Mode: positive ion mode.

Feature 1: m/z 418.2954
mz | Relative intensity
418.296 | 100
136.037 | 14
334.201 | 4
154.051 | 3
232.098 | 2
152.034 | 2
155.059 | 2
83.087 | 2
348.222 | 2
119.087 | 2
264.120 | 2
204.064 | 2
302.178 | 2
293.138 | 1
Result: Ion formula probably C25H40NO4+. A better scan would help confirm this. Eluted at 386 s.

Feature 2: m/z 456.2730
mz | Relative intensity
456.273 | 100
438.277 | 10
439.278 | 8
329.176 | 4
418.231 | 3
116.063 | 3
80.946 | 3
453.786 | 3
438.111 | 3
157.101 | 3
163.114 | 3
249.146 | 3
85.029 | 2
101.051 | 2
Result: The ion is C25H39NNaO5+. Another ion of the same compound would help confirm this. Eluted at 396 s.

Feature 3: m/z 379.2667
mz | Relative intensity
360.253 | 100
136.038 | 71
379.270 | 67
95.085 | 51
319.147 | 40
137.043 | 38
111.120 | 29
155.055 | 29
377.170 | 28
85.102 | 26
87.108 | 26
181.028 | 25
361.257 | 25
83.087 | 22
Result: The ion is C22H36NO4+. The selected precursor is its M+1 isotope peak. Eluted at 425 s.

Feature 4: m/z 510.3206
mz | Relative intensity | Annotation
492.310 | 100 | C31H42NO4+ (H2O lost)
493.315 | 34 | 
339.271 | 12 | 
321.259 | 8 | 
508.294 | 6 | 
255.230 | 6 | C16H31O2+
494.311 | 5 | 
135.117 | 5 | C10H15+
218.081 | 4 | C12H12NO3+
201.162 | 4 | 
Result: Ion formula probably C31H44NO5+. Likely class: Steroids and steroid derivatives. Eluted at 403 s.

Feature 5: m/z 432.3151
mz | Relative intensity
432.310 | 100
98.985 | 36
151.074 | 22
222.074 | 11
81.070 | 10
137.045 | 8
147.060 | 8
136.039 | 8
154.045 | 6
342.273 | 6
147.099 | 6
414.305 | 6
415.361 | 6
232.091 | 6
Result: Losses from the precursor: H2O to 414.305. Small ions: 81.070 C6H9+. No confident formula. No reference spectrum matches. Eluted at 470 s.

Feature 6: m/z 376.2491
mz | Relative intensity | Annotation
376.247 | 100 | precursor
255.231 | 24 | C16H31O2+
152.035 | 14 | C7H6NO3+
133.085 | 10 | 
227.200 | 9 | C14H27O2+
83.085 | 9 | C6H11+
121.102 | 7 | 
195.122 | 7 | 
135.118 | 7 | 
153.038 | 7 | 
223.207 | 5 | 
136.041 | 5 | 
290.175 | 5 | C17H24NO3+ (C5H10O lost)
175.062 | 4 | C10H9NO2+•
Result: Ion formula probably C22H34NO4+. Eluted at 413 s.

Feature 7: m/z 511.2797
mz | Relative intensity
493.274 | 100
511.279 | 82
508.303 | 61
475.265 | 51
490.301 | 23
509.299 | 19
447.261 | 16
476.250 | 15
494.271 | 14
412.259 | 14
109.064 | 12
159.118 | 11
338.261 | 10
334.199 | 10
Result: Ion formula probably C29H39N2O6+. Eluted at 362 s.

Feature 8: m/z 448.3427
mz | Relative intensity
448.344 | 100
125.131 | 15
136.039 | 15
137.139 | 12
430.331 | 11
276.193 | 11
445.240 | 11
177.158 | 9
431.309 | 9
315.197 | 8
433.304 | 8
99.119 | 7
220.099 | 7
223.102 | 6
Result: The ion is C27H46NO4+. Eluted at 505 s.

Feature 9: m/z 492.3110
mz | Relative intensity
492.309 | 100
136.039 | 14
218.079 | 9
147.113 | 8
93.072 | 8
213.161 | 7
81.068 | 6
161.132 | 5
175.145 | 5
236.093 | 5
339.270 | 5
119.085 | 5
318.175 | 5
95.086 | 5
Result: Small ions: 161.132 C12H17+, 119.085 C9H11+, 95.086 C7H11+. No confident formula. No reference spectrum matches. Eluted at 458 s.

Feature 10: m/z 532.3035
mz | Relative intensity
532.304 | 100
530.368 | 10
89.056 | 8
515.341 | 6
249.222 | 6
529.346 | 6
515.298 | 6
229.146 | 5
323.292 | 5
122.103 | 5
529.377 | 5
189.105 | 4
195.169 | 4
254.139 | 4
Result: Ion formula probably C31H43NNaO5+. Another ion of the same compound would help confirm this. Eluted at 403 s.

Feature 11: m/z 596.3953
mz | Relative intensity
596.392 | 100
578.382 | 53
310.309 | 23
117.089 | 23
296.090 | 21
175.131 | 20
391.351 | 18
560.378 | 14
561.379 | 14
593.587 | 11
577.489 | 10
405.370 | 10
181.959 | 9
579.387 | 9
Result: Losses from the precursor: H2O to 578.382. No confident formula. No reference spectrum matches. Eluted at 511 s.

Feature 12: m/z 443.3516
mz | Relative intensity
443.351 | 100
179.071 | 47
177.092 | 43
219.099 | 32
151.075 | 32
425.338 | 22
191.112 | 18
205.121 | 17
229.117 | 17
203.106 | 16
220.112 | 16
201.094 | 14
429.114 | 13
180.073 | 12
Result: The ion is C29H47O3+. Eluted at 513 s.

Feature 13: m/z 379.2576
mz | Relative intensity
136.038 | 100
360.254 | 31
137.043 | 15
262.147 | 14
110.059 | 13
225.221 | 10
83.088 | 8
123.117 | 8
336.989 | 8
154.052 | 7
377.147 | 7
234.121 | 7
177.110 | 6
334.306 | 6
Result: Small ions: 123.117 C9H15+. No confident formula. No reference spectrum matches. Eluted at 428 s.

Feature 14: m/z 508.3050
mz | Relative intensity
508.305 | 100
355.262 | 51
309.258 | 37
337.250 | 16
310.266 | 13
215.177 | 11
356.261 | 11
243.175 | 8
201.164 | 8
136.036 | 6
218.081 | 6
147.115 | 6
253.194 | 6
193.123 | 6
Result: No confident formula. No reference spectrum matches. Eluted at 395 s.

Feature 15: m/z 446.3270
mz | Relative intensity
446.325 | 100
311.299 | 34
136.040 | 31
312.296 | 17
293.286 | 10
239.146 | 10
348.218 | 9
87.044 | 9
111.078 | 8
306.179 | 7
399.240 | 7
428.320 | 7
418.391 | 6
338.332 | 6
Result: Ion formula probably C27H44NO4+. Eluted at 480 s.

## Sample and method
Organism or sample type: Homo sapiens
MS platform: maXis
Study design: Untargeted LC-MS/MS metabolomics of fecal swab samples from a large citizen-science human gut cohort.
Sample metadata: material: feces; clinical group: unhealthy (not otherwise specified); extract: 90% ethanol, resuspended in 50% methanol
Title: AmericanGut3K dataset
